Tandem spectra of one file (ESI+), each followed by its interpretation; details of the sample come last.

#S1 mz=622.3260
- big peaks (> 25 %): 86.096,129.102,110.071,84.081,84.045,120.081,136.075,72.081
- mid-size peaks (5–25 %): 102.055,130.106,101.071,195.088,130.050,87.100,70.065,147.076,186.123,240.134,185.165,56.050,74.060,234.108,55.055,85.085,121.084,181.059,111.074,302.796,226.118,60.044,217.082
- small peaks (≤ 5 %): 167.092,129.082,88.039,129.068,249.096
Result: By mass alone: 147.076 C5H11N2O3+, 136.075 C8H10NO+, 130.050 C5H8NO3+, 129.102 C6H13N2O+, 120.081 C8H10N+, 110.071 C5H8N3+, 102.055 C4H8NO2+, 101.071 C4H9N2O+, 86.096 C5H12N+, 84.081 C5H10N+, 84.045 C4H6NO+, 74.060 C3H8NO+, 72.081 C4H10N+, 70.065 C4H8N+, 60.044 C2H6NO+, 56.050 C3H6N+, 55.055 C4H7+. Possible markers: 136.075 (tyrosine immonium), 120.081 (phenylalanine immonium), 110.071 (histidine immonium). Retention time: 466 s. CE 32.

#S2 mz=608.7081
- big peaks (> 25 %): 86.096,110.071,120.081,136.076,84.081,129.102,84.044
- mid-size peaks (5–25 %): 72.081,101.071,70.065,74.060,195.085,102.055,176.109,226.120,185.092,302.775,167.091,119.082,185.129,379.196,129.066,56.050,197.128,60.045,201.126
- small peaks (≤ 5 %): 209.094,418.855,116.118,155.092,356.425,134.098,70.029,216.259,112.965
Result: By mass alone: 136.076 C8H10NO+, 129.102 C6H13N2O+, 129.066 C5H9N2O2+, 120.081 C8H10N+, 119.082 C4H11N2O2+, 110.071 C5H8N3+, 102.055 C4H8NO2+, 101.071 C4H9N2O+, 86.096 C5H12N+, 84.081 C5H10N+, 84.044 C4H6NO+, 74.060 C3H8NO+, 72.081 C4H10N+, 70.065 C4H8N+, 60.045 C2H6NO+, 56.050 C3H6N+. Possible markers: 136.076 (tyrosine immonium), 120.081 (phenylalanine immonium), 110.071 (histidine immonium). The spectrum may be mixed. Retention time: 466 s. CE 32.

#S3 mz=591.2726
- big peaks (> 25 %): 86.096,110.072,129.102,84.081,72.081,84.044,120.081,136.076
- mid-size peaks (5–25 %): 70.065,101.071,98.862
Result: By mass alone: 136.076 C8H10NO+, 129.102 C6H13N2O+, 120.081 C8H10N+, 110.072 C5H8N3+, 101.071 C4H9N2O+, 86.096 C5H12N+, 84.081 C5H10N+, 84.044 C4H6NO+, 72.081 C4H10N+, 70.065 C4H8N+. Possible markers: 136.076 (tyrosine immonium), 120.081 (phenylalanine immonium), 110.072 (histidine immonium). Retention time: 468 s. CE 32.

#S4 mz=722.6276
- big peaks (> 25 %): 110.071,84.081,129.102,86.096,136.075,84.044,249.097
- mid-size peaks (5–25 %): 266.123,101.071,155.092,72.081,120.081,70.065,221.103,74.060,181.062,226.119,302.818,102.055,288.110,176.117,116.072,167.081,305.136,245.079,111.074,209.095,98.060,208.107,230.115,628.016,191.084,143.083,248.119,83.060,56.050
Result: By mass alone: 167.081 C8H11N2O2+, 155.092 C6H11N4O+, 129.102 C6H13N2O+, 120.081 C8H10N+, 110.071 C5H8N3+, 102.055 C4H8NO2+, 101.071 C4H9N2O+, 98.060 C5H8NO+, 86.096 C5H12N+, 84.081 C5H10N+, 84.044 C4H6NO+, 83.060 C4H7N2+, 74.060 C3H8NO+, 72.081 C4H10N+, 70.065 C4H8N+, 56.050 C3H6N+. Possible markers: 120.081 (phenylalanine immonium), 110.071 (histidine immonium), 86.096 (leucine or isoleucine immonium). Retention time: 466 s. CE 32.

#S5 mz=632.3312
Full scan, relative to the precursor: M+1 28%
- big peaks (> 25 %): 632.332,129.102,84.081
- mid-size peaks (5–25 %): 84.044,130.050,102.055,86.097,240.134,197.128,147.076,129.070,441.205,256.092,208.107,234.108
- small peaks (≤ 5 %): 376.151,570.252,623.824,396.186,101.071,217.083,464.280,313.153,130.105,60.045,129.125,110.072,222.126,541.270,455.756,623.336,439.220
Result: By mass alone: 147.076 C5H11N2O3+, 130.050 C5H8NO3+, 129.102 C6H13N2O+, 129.070 C10H9+, 102.055 C4H8NO2+, 86.097 C5H12N+, 84.081 C5H10N+, 84.044 C4H6NO+. Possible markers: 86.097 (leucine or isoleucine immonium), 84.081 (lysine or pipecolate immonium), 84.044 (glutamate or glutamine fragment). Candidate ion formulas, none certain: C34H47N3NaO7+ 0.10. Retention time: 468 s. CE 32.

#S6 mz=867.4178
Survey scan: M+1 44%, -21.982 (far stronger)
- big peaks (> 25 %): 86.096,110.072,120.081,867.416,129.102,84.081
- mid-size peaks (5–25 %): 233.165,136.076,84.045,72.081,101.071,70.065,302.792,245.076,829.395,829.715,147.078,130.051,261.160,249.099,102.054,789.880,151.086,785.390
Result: By mass alone: 136.076 C8H10NO+, 129.102 C6H13N2O+, 120.081 C8H10N+, 110.072 C5H8N3+, 102.054 C4H8NO2+, 101.071 C4H9N2O+, 86.096 C5H12N+, 84.081 C5H10N+, 84.045 C4H6NO+, 72.081 C4H10N+, 70.065 C4H8N+. Possible markers: 136.076 (tyrosine immonium), 120.081 (phenylalanine immonium), 110.072 (histidine immonium). Retention time: 467 s. CE 32.

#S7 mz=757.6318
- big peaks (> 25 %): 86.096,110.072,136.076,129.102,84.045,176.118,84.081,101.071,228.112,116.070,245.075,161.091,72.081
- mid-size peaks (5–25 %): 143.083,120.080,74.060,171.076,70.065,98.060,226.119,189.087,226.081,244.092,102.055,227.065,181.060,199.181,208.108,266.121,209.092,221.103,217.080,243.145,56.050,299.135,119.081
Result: By mass alone: 171.076 C7H11N2O3+, 136.076 C8H10NO+, 129.102 C6H13N2O+, 119.081 C4H11N2O2+, 116.070 C5H10NO2+, 110.072 C5H8N3+, 102.055 C4H8NO2+, 101.071 C4H9N2O+, 98.060 C5H8NO+, 86.096 C5H12N+, 84.081 C5H10N+, 84.045 C4H6NO+, 74.060 C3H8NO+, 72.081 C4H10N+, 70.065 C4H8N+, 56.050 C3H6N+. Possible markers: 136.076 (tyrosine immonium), 110.072 (histidine immonium), 86.096 (leucine or isoleucine immonium). The spectrum may be mixed. Retention time: 465 s. CE 32.

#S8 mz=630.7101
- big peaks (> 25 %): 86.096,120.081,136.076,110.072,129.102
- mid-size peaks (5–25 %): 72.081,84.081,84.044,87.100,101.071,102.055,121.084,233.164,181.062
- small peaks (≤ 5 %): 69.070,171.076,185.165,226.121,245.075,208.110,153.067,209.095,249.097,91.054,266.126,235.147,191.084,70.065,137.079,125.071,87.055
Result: By mass alone: 136.076 C8H10NO+, 129.102 C6H13N2O+, 120.081 C8H10N+, 110.072 C5H8N3+, 102.055 C4H8NO2+, 101.071 C4H9N2O+, 86.096 C5H12N+, 84.081 C5H10N+, 84.044 C4H6NO+, 72.081 C4H10N+. Possible markers: 136.076 (tyrosine immonium), 120.081 (phenylalanine immonium), 110.072 (histidine immonium). The spectrum may be mixed. Retention time: 466 s. CE 32.

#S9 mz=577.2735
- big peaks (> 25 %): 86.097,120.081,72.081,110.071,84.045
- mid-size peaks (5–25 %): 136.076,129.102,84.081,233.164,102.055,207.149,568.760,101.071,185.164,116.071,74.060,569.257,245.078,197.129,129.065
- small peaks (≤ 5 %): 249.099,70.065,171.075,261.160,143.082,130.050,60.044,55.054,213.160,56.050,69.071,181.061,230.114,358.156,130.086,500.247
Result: By mass alone: 136.076 C8H10NO+, 129.102 C6H13N2O+, 120.081 C8H10N+, 116.071 C5H10NO2+, 110.071 C5H8N3+, 102.055 C4H8NO2+, 101.071 C4H9N2O+, 86.097 C5H12N+, 84.081 C5H10N+, 84.045 C4H6NO+, 74.060 C3H8NO+, 72.081 C4H10N+. Possible markers: 136.076 (tyrosine immonium), 120.081 (phenylalanine immonium), 110.071 (histidine immonium). The spectrum may be mixed. Retention time: 467 s. CE 32.

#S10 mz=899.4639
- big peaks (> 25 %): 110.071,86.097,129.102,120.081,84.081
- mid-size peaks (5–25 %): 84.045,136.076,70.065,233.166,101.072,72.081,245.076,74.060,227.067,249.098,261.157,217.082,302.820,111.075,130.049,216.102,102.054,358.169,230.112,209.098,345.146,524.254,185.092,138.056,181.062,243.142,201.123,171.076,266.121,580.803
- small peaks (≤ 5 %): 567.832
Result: By mass alone: 171.076 C7H11N2O3+, 136.076 C8H10NO+, 129.102 C6H13N2O+, 120.081 C8H10N+, 110.071 C5H8N3+, 101.072 C4H9N2O+, 86.097 C5H12N+, 84.081 C5H10N+, 84.045 C4H6NO+, 74.060 C3H8NO+, 72.081 C4H10N+, 70.065 C4H8N+. Possible markers: 136.076 (tyrosine immonium), 120.081 (phenylalanine immonium), 110.071 (histidine immonium). Retention time: 465 s. CE 32.

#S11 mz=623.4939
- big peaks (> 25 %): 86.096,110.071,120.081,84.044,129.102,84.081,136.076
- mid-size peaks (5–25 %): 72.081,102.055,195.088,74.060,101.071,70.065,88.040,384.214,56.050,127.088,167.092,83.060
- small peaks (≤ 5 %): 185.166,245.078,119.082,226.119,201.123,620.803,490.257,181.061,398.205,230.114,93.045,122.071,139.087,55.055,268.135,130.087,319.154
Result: By mass alone: 136.076 C8H10NO+, 129.102 C6H13N2O+, 120.081 C8H10N+, 110.071 C5H8N3+, 102.055 C4H8NO2+, 101.071 C4H9N2O+, 88.040 C3H6NO2+, 86.096 C5H12N+, 84.081 C5H10N+, 84.044 C4H6NO+, 83.060 C4H7N2+, 74.060 C3H8NO+, 72.081 C4H10N+, 70.065 C4H8N+, 56.050 C3H6N+. Possible markers: 136.076 (tyrosine immonium), 120.081 (phenylalanine immonium), 110.071 (histidine immonium). The spectrum may be mixed. Retention time: 466 s. CE 32.

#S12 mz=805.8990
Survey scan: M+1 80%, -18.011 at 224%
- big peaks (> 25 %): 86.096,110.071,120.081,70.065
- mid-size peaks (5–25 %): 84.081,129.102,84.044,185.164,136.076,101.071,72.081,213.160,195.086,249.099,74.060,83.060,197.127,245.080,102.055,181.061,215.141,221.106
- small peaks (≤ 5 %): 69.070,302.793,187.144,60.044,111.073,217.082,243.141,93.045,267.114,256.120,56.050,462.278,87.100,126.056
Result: By mass alone: 136.076 C8H10NO+, 129.102 C6H13N2O+, 120.081 C8H10N+, 110.071 C5H8N3+, 102.055 C4H8NO2+, 101.071 C4H9N2O+, 86.096 C5H12N+, 84.081 C5H10N+, 84.044 C4H6NO+, 83.060 C4H7N2+, 74.060 C3H8NO+, 72.081 C4H10N+, 70.065 C4H8N+. Possible markers: 136.076 (tyrosine immonium), 120.081 (phenylalanine immonium), 110.071 (histidine immonium). Retention time: 467 s. CE 32.

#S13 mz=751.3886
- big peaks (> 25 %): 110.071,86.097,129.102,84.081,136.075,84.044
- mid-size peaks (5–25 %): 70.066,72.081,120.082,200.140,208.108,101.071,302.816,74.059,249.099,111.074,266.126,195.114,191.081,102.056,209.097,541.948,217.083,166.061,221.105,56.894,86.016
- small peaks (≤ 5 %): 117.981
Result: By mass alone: 110.071 C5H8N3+, 102.056 C4H8NO2+, 101.071 C4H9N2O+, 86.097 C5H12N+, 84.081 C5H10N+, 84.044 C4H6NO+, 72.081 C4H10N+, 70.066 C4H8N+. Possible markers: 110.071 (histidine immonium), 86.097 (leucine or isoleucine immonium), 84.081 (lysine or pipecolate immonium). The spectrum may be mixed. Retention time: 465 s. CE 32.

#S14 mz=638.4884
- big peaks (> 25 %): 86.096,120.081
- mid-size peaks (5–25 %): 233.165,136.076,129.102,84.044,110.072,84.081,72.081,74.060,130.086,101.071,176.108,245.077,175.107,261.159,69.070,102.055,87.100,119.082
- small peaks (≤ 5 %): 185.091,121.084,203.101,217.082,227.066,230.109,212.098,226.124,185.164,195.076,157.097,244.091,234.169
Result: By mass alone: 136.076 C8H10NO+, 130.086 C6H12NO2+, 129.102 C6H13N2O+, 120.081 C8H10N+, 119.082 C4H11N2O2+, 110.072 C5H8N3+, 102.055 C4H8NO2+, 101.071 C4H9N2O+, 86.096 C5H12N+, 84.081 C5H10N+, 84.044 C4H6NO+, 74.060 C3H8NO+, 72.081 C4H10N+, 69.070 C5H9+. Possible markers: 136.076 (tyrosine immonium), 120.081 (phenylalanine immonium), 86.096 (leucine or isoleucine immonium). Candidate ion formulas, none certain: C39H64N3O4+ 0.26. The spectrum may be mixed. Retention time: 467 s. CE 32.

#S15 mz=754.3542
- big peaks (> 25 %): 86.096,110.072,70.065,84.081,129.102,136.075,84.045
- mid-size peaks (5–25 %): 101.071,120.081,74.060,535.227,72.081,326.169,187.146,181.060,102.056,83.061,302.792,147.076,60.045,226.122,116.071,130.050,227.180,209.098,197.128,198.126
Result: By mass alone: 147.076 C5H11N2O3+, 130.050 C5H8NO3+, 129.102 C6H13N2O+, 120.081 C8H10N+, 116.071 C5H10NO2+, 110.072 C5H8N3+, 101.071 C4H9N2O+, 86.096 C5H12N+, 84.081 C5H10N+, 84.045 C4H6NO+, 83.061 C4H7N2+, 74.060 C3H8NO+, 72.081 C4H10N+, 70.065 C4H8N+, 60.045 C2H6NO+. Possible markers: 120.081 (phenylalanine immonium), 110.072 (histidine immonium), 86.096 (leucine or isoleucine immonium). Candidate ion formulas, none certain: C39H52N3O12+ 0.12. The spectrum may be mixed. Retention time: 464 s. CE 32.

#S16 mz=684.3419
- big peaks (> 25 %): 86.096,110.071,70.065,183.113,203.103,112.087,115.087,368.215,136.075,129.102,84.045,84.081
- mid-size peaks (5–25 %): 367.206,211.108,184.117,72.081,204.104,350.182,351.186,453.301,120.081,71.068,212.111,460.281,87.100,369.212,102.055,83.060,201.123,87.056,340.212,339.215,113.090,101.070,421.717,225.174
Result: By mass alone: 129.102 C6H13N2O+, 120.081 C8H10N+, 115.087 C5H11N2O+, 112.087 C5H10N3+, 110.071 C5H8N3+, 102.055 C4H8NO2+, 87.056 C3H7N2O+, 86.096 C5H12N+, 84.081 C5H10N+, 84.045 C4H6NO+, 83.060 C4H7N2+, 72.081 C4H10N+, 70.065 C4H8N+. Possible markers: 110.071 (histidine immonium), 86.096 (leucine or isoleucine immonium), 84.081 (lysine or pipecolate immonium). Retention time: 468 s. CE 32.

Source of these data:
Organism or sample type: Homo sapiens
Mass spectrometer: Thermo Q Exactive HF-X Orbitrap
Preparation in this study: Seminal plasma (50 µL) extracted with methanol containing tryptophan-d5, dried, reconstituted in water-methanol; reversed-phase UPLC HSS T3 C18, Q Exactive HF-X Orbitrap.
Material: seminal plasma
Birth outcome: Live birth
Clinical group: low semen quality
This injection: seminal quality: LSQ
Data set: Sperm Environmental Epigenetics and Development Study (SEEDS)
